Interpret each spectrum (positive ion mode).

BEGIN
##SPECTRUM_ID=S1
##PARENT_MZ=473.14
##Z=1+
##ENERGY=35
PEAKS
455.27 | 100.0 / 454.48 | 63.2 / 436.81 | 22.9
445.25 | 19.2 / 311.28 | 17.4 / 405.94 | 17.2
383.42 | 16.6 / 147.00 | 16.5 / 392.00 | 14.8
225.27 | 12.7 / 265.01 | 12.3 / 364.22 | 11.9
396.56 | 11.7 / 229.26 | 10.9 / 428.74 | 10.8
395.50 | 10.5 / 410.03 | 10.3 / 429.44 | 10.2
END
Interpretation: Ion formula probably C24H25O10+. Another ion of the same compound would help confirm this. RT = 55.1 min

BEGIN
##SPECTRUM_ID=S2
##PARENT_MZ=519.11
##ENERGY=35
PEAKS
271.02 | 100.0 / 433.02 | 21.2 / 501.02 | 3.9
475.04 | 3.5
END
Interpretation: [M+H]+ of C24H22O13; a weak lead is O=C(O)CC(=O)OCC1OC(Oc2cc(O)c3c(=O)cc(-c4ccc(O)cc4)oc3c2)C(O)C(O)C1O or something close to it. This scan alone may not settle the call. (p = 0.66). RT = 55.3 min

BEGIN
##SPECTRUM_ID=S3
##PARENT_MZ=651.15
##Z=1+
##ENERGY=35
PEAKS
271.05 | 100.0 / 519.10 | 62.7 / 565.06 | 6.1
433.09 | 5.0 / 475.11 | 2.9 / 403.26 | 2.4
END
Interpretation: The ion is C29H31O17+. This scan alone may not settle the call. (p = 0.98). RT = 55.4 min

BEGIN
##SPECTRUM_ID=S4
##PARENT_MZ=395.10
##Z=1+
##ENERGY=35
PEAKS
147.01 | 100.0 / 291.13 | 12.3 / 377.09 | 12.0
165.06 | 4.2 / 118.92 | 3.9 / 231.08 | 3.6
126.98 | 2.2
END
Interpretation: The ion is C18H19O10+. This scan alone may not settle the call. RT = 55.6 min

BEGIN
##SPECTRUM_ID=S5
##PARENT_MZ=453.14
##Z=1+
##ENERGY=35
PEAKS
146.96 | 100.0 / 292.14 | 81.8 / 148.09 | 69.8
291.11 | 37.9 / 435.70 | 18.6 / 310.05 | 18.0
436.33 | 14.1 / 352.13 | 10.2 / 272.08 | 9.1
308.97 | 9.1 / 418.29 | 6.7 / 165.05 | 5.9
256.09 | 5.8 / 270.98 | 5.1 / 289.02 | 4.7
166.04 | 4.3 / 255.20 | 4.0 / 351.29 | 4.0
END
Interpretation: The ion is C21H25O11+. This scan alone may not settle the call. RT = 55.6 min

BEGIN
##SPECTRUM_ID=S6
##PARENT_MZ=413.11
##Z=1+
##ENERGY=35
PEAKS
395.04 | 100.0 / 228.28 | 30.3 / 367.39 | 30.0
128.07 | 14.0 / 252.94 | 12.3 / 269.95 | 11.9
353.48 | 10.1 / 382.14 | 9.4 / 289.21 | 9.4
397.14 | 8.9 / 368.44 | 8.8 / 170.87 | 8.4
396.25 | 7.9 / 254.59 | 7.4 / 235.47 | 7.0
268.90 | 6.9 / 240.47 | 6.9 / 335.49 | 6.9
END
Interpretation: Ion formula probably C18H21O11+. Another ion of the same compound would help confirm this. RT = 55.7 min

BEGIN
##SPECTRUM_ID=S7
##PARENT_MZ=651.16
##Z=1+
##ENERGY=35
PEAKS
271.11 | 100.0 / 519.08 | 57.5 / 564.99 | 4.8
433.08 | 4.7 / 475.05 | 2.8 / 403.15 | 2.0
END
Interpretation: Ion formula probably C29H31O17+. The call may need more than this one scan. RT = 56.0 min

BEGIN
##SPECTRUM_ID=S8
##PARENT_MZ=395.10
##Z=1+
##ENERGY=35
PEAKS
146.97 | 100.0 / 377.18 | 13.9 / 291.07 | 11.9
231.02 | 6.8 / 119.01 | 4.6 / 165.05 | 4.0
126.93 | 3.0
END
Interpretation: The ion is C18H19O10+. This scan alone may not settle the call. RT = 56.1 min

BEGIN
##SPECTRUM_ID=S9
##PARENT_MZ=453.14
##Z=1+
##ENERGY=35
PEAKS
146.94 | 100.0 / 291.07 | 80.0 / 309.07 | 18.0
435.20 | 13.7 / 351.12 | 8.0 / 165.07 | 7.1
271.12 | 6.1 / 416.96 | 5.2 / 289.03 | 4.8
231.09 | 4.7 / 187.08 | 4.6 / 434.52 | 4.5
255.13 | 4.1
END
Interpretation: The ion is C21H25O11+. This scan alone may not settle the call. RT = 56.3 min

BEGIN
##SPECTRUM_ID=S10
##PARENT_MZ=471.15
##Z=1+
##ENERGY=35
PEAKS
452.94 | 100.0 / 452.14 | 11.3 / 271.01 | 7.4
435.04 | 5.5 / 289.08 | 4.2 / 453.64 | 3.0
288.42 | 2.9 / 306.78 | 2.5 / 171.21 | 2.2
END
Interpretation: Ion formula probably C21H27O12+. Another ion of the same compound would help confirm this. RT = 56.3 min

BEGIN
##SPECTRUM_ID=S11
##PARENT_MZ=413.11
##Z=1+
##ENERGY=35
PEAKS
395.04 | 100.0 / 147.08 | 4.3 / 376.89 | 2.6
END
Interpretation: The ion is C18H21O11+. Another ion of the same compound would help confirm this. RT = 56.7 min

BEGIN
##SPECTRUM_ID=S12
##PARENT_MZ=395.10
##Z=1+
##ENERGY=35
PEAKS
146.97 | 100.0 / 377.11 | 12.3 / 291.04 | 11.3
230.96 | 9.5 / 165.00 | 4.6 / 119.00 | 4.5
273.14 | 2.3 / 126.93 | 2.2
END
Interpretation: The ion is C18H19O10+. This scan alone may not settle the call. RT = 56.8 min

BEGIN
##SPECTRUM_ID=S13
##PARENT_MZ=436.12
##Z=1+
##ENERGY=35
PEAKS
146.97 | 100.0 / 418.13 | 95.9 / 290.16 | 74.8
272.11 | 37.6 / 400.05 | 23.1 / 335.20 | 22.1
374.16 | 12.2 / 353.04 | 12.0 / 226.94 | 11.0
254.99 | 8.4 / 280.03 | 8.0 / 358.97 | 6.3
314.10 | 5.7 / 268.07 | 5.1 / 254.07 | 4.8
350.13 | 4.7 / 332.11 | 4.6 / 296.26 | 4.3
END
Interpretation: The ion is C20H22NO10+. Another ion of the same compound would help confirm this. RT = 57.0 min

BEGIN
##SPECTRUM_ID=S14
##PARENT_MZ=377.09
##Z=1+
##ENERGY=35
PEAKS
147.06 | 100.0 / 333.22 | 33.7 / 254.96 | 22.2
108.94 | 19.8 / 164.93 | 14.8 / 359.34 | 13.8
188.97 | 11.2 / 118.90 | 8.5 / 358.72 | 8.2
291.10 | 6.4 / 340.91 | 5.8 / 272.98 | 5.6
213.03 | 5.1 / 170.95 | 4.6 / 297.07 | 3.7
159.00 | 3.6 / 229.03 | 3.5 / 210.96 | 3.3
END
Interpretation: The ion is C18H17O9+. Another ion of the same compound would help confirm this. RT = 57.1 min

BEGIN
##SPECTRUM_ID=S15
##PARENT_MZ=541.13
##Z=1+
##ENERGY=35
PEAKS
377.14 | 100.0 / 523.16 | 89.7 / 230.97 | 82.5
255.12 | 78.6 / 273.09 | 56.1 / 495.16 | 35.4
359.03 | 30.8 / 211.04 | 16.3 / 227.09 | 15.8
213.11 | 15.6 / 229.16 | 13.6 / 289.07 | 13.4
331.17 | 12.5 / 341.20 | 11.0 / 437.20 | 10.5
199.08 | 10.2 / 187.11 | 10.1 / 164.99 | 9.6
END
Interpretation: Ion formula probably C27H25O12+. Another ion of the same compound would help confirm this. RT = 57.2 min

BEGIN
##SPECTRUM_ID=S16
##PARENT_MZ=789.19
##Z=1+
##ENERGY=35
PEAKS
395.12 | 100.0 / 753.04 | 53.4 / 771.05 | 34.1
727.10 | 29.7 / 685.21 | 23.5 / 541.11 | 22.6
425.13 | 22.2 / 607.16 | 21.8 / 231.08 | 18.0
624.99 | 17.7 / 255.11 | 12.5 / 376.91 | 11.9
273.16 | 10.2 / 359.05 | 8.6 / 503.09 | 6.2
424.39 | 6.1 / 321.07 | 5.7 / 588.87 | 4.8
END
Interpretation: Ion formula probably C36H37O20+. This scan alone may not settle the call. RT = 57.3 min

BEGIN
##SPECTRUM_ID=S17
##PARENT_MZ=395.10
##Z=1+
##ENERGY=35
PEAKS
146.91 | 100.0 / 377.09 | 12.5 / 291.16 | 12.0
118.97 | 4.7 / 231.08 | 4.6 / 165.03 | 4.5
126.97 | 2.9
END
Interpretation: The ion is C18H19O10+. This scan alone may not settle the call. RT = 57.3 min

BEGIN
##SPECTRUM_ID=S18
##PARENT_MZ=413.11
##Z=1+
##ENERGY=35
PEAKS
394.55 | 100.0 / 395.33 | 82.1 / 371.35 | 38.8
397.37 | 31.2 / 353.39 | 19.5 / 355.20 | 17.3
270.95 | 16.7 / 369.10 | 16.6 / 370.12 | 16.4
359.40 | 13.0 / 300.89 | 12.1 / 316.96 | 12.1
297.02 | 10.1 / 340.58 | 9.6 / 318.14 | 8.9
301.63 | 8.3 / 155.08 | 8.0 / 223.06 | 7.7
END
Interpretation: Ion formula probably C18H21O11+. Another ion of the same compound would help confirm this. RT = 57.3 min

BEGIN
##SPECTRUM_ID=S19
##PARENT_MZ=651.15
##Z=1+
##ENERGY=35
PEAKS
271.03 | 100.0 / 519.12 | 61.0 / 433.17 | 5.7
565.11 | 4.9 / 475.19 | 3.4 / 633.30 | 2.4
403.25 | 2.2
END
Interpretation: The ion is C29H31O17+. This scan alone may not settle the call. (p = 0.98). RT = 57.4 min

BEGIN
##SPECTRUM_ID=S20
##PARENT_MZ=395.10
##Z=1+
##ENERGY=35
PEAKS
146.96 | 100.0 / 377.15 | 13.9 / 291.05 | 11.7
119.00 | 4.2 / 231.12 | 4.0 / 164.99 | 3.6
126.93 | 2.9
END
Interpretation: The ion is C18H19O10+. This scan alone may not settle the call. RT = 57.9 min

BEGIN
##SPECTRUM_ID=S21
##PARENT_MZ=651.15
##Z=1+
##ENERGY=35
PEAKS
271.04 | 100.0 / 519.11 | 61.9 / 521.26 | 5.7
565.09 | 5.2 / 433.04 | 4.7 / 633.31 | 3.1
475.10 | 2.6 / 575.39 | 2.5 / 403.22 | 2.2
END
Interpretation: The ion is C29H31O17+. This scan alone may not settle the call. (p = 0.98). RT = 58.0 min

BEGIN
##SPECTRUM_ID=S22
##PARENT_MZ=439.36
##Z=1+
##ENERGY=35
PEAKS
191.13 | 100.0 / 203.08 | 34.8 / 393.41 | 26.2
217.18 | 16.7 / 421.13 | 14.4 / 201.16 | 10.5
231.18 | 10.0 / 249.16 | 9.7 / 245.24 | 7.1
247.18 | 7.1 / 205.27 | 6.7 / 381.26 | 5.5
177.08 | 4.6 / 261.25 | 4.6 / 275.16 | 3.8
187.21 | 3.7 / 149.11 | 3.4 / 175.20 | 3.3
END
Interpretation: Ion formula probably C30H47O2+. This scan alone may not settle the call. RT = 58.1 min

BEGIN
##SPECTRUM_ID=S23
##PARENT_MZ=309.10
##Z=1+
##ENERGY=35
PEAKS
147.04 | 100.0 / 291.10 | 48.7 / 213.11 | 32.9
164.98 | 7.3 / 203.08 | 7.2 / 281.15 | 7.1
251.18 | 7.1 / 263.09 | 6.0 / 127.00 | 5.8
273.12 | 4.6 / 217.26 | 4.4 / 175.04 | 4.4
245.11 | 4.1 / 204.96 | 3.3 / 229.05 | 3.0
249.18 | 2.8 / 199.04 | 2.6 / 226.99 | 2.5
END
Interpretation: Ion formula probably C15H17O7+. This scan alone may not settle the call. RT = 58.3 min

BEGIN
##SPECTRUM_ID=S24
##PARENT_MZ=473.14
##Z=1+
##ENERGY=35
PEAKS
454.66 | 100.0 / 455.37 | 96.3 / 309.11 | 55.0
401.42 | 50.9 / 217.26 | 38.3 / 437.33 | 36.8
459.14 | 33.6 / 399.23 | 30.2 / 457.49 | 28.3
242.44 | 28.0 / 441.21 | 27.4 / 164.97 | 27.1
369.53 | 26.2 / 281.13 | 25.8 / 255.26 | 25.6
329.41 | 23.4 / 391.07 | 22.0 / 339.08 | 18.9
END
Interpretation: Ion formula probably C24H25O10+. The call may need more than this one scan. RT = 58.5 min

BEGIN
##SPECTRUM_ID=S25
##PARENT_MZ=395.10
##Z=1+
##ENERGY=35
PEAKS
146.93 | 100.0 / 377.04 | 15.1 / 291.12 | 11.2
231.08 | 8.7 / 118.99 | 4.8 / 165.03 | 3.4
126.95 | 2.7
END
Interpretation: Ion formula probably C18H19O10+. The call may need more than this one scan. RT = 58.5 min

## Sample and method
Listed for the study as a whole: Petroselinum crispum, blank sample
Mass spectrometer: LTQ-FT (Thermo Fisher Scientific)
This injection: cultivar: Paramount; tissue: shoot; treatment: greenhouse grown, 15N labeled; organism: Petroselinum crispum
Data set: LC-MS analysis of parsley
